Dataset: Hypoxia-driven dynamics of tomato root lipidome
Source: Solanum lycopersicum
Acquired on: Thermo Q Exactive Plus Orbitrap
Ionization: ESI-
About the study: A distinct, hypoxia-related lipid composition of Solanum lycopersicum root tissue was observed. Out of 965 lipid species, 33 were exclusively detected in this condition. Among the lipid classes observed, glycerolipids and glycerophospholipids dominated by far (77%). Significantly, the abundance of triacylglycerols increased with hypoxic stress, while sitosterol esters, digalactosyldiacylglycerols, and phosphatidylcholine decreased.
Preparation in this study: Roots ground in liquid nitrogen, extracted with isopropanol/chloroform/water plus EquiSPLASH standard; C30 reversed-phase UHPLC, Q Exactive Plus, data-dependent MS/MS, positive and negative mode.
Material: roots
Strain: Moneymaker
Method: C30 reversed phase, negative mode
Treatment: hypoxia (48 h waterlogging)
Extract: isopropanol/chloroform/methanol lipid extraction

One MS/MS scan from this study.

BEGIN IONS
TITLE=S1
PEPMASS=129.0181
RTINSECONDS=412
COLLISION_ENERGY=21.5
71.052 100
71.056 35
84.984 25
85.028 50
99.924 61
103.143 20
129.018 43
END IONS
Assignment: Likely inorganic or metal-containing ion. A better scan would help confirm this. The spectrum may be mixed.
